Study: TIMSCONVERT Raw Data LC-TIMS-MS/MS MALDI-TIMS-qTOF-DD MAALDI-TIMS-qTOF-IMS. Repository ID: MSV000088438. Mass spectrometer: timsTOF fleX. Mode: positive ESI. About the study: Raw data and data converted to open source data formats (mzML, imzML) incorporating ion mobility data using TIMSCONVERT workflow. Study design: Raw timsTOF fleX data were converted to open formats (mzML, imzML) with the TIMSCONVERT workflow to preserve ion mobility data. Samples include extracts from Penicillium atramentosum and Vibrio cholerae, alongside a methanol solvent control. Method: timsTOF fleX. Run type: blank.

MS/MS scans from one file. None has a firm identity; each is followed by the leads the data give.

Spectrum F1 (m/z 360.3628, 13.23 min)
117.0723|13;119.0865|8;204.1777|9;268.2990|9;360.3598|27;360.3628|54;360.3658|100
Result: Tentative composition C25H46N+.

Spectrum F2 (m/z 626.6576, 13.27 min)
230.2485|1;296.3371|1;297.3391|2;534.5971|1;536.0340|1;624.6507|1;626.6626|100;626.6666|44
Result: Tentative composition C44H84N+.

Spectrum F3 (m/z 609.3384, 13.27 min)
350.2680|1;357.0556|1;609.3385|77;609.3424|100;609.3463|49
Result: [M+Na]+ of C34H50O8; best candidate, uncertain: Cc1cc(CCC(=O)OCCOCCOCCOC(=O)CCc2cc(C)c(O)c(C(C)(C)C)c2)cc(C(C)(C)C)c1O. This ion alone may not settle the call. (p = 0.50).
Peaks:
- 357.0556 C16H14NaO8+
- 609.3385 C34H50NaO8+ precursor
- 609.3424 C34H50NaO8+ precursor
- 609.3463 C34H50NaO8+ precursor

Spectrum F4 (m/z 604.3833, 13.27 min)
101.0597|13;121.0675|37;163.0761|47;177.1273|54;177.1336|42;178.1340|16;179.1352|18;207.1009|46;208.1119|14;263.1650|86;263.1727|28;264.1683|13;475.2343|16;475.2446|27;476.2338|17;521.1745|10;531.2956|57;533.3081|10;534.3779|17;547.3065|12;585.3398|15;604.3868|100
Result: Tentative composition C34H54NO8+. (p = 0.74).
Peaks:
- 101.0597 C5H9O2+
- 163.0761 C10H11O2+
- 177.1273 C12H17O+
- 207.1009 C12H15O3+
- 208.1119 C15H14N+
- 263.1650 C16H23O3+
- 475.2343 C26H35O8+
- 531.2956 C30H43O8+ (C4H11N lost)
- 533.3081 C30H45O8+ (C4H9N lost)
- 534.3779 C31H52NO6+ (C3H2O2 lost)
- 604.3868 C34H54NO8+ precursor

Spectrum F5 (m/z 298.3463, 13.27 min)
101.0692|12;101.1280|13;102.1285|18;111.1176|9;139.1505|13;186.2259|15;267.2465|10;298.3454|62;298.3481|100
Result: Tentative composition C20H44N+.

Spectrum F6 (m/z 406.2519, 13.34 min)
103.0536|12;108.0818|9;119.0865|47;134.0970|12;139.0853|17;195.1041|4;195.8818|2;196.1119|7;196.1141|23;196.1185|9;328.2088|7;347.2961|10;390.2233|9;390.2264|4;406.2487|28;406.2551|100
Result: [M+H]+ of C30H31N, probably diAMS, CC(C)(c1ccccc1)c1ccc(Nc2ccc(C(C)(C)c3ccccc3)cc2)cc1. (p = 0.83).
Peaks:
- 103.0536 C8H7+
- 108.0818 C7H10N+
- 119.0865 C9H11+ (*C(C)(C)c1ccccc1)
- 134.0970 C9H12N+
- 196.1119 C14H14N+
- 328.2088 C24H26N+ (*C(C)(C)c1ccc(Nc2ccc(C(C)(C)c3ccccc3)cc2)cc1)
- 390.2233 C29H28N+ (CH4 lost)
- 406.2487 C30H32N+ precursor
- 406.2551 C30H32N+ precursor

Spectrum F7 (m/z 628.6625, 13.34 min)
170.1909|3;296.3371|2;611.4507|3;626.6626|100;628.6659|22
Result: Reads as inorganic or metal-containing ion. (p = 0.80)

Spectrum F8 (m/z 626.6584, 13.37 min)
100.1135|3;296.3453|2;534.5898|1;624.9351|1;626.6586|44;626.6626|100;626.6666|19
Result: Tentative composition C44H84N+. A better scan would help confirm this. (p = 0.70).
Ranked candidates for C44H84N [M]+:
- benzyl-methyl-dioctadecylazanium, CCCCCCCCCCCCCCCCCC[N+](C)(CCCCCCCCCCCCCCCCCC)Cc1ccccc1 (22%)
- not listed (78%)
Peaks:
- 100.1135 C6H14N+
- 626.6586 C44H84N+ precursor
- 626.6626 C44H84N+ precursor
- 626.6666 C44H84N+ precursor

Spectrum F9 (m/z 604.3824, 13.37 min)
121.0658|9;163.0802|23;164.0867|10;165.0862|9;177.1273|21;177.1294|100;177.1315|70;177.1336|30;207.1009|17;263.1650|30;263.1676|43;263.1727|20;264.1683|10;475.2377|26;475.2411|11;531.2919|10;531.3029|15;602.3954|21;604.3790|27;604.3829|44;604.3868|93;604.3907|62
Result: Tentative composition C34H54NO8+. A better scan would help confirm this.

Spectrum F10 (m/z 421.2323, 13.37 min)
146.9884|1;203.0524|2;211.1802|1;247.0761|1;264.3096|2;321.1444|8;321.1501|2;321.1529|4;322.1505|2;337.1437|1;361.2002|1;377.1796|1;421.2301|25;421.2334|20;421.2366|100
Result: Tentative composition C18H39NaO7P+. A better scan would help confirm this.

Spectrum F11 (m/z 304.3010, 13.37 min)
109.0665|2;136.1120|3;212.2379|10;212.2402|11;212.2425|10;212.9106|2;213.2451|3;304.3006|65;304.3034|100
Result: Tentative composition C21H38N+.

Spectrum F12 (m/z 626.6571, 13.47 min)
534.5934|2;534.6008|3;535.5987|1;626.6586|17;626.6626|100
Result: Likely formula C44H84N ([M]+, ion C44H84N+). (p = 0.72).
Ranked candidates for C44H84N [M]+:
- benzyl-methyl-dioctadecylazanium, CCCCCCCCCCCCCCCCCC[N+](C)(CCCCCCCCCCCCCCCCCC)Cc1ccccc1 (35%)
- not listed (65%)
Peaks:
- 534.5934 C37H76N+ (C7H8 lost)
- 534.6008 C37H76N+ (C7H8 lost)
- 626.6586 C44H84N+ precursor
- 626.6626 C44H84N+ precursor

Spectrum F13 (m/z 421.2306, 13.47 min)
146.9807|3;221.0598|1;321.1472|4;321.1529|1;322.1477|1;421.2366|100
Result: Tentative composition C18H39NaO7P+. Class: Organic phosphoric acids and derivatives. (p = 0.81).
Peaks:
- 146.9807 C2H5NaO4P+
- 421.2366 C18H39NaO7P+ precursor

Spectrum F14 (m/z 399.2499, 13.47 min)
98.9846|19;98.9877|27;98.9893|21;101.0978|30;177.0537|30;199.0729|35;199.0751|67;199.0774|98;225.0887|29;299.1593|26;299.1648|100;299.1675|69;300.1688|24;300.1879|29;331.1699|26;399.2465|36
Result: Ion formula C18H40O7P+; adduct and structure open.

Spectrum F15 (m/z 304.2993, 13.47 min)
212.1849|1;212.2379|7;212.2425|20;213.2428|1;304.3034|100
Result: Tentative composition C21H38N+.

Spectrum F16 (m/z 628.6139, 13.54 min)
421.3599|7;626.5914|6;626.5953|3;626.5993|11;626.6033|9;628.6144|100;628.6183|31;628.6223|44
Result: Reads as inorganic or metal-containing ion. (p = 0.65)

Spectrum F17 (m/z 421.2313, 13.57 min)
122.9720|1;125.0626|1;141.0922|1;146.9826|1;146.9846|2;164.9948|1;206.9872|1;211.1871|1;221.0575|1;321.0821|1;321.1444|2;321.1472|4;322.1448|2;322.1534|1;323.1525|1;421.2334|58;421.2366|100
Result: Ion formula C18H39NaO7P+; adduct and structure open.

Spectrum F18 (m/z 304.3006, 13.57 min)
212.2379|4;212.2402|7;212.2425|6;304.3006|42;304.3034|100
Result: Tentative composition C21H38N+.

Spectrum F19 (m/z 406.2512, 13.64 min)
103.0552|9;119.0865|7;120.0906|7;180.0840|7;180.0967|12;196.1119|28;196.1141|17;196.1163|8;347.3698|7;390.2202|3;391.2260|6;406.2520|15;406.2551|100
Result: [M+H]+ of C30H31N, probably diAMS, CC(C)(c1ccccc1)c1ccc(Nc2ccc(C(C)(C)c3ccccc3)cc2)cc1.

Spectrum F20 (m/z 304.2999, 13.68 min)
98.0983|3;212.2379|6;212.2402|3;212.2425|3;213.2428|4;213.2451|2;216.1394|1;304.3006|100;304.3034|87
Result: Tentative composition C21H38N+.

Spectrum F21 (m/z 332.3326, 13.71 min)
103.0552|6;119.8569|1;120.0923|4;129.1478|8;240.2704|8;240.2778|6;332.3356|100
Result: Tentatively Benzyl-dimethyl-tetradecylammonium, CCCCCCCCCCCCCC[N+](C)(C)Cc1ccccc1 or a related isomer (C23H42N, [M]+).

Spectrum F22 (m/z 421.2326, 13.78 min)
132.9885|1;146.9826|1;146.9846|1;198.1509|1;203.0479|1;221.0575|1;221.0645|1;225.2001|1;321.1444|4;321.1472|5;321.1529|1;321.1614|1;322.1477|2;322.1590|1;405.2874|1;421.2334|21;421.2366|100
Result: Ion formula C18H39NaO7P+; adduct and structure open.
